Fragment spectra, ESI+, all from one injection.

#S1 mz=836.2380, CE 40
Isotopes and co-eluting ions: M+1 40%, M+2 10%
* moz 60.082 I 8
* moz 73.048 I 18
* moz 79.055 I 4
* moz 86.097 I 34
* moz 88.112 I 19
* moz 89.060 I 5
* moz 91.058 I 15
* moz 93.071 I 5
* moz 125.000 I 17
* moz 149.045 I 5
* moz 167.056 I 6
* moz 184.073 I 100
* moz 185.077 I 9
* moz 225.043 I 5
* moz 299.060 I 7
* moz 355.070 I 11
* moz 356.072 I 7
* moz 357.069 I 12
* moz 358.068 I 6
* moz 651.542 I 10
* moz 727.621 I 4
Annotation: Fragments with one fitting formula: 88.112 C5H14N+, 86.097 C5H12N+, 60.082 C3H10N+. Elutes at 13.9 min.

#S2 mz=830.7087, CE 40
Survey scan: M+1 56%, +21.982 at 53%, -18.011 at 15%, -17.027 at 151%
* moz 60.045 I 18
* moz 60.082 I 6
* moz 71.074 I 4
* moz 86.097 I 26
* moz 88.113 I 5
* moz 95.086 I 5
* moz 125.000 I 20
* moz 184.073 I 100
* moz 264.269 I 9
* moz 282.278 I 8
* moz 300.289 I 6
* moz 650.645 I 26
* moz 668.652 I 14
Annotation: Losses from the precursor: C6H12O6 to 650.645. Fragments with one fitting formula: 88.113 C5H14N+, 86.097 C5H12N+, 60.082 C3H10N+, 60.045 C2H6NO+. Elutes at 13.9 min.

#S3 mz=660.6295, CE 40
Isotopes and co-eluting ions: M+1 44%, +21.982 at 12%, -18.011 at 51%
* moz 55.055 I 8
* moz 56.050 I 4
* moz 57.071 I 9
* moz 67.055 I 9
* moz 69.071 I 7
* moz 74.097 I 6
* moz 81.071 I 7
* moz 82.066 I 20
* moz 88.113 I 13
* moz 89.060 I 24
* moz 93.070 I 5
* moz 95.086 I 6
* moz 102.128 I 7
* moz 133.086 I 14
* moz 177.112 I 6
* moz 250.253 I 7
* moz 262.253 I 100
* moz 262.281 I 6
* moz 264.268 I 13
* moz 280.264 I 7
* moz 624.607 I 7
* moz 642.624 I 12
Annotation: Tentative composition C43H82NO3+. Estimated probability 0.61. Elutes at 14.0 min.
Peak assignments: 642.624 = C43H80NO2+ (H2O lost); 624.607 = C43H78NO+ (2 H2O lost); 280.264 = C18H34NO+; 264.268 = C18H34N+; 262.253 = C18H32N+; 250.253 = C17H32N+; 102.128 = C6H16N+; 95.086 = C7H11+; 93.070 = C7H9+; 88.113 = C5H14N+; 82.066 = C5H8N+; 81.071 = C6H9+; 74.097 = C4H12N+; 69.071 = C5H9+; 67.055 = C5H7+; 57.071 = C4H9+; 56.050 = C3H6N+; 55.055 = C4H7+

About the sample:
Species: Mus musculus
Mass spectrometer: Thermo Q Exactive Plus Orbitrap
Method: positive ion mode, reversed phase C18
Genotype: Fgf21 floxed control (wild type)
Time: 3 days post-surgery
Material: heart
Treatment: sham surgery (control)
Sample metadata: timepoint: 3 Days
Data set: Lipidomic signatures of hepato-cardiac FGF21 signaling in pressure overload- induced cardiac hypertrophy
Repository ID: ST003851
